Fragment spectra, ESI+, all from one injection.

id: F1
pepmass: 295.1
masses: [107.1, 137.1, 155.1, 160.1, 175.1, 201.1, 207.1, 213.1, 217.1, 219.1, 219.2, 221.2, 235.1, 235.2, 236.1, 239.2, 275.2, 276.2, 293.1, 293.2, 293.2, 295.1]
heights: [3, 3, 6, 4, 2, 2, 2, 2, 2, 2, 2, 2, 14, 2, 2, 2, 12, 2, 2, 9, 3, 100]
Best ion formula, uncertain: C13H20NaO6+. Eluted at 3.1 min.

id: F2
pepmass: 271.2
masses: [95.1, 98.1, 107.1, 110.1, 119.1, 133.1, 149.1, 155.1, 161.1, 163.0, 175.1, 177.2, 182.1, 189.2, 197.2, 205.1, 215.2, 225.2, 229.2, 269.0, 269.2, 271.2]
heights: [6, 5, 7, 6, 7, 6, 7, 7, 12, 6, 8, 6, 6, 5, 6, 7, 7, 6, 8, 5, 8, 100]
Best ion formula, uncertain: C20H31+. A better scan would help confirm this. Eluted at 3.9 min.

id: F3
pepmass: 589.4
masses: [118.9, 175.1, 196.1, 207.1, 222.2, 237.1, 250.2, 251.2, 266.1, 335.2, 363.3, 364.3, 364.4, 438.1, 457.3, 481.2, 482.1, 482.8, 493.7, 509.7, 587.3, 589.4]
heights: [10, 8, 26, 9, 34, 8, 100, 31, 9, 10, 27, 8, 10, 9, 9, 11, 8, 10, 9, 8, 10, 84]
Best ion formula, uncertain: C33H57N4O5+. This ion alone may not settle the call. Estimated probability 0.82. Eluted at 4.8 min.

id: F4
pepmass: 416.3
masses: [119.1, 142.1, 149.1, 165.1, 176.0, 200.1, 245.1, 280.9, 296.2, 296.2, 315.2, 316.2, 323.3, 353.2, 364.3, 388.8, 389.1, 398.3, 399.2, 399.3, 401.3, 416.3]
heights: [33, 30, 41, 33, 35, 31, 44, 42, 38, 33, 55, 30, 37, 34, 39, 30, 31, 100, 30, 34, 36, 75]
Best ion formula, uncertain: C26H42NO3+. Eluted at 6.4 min.

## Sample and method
Source: Cyanobacteria
Instrument: maXis
Preparation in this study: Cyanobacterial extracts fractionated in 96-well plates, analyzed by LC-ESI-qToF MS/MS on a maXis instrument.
This injection: method: LC-ESI-qToF MS/MS, maXis
Title: Cyanobacteria
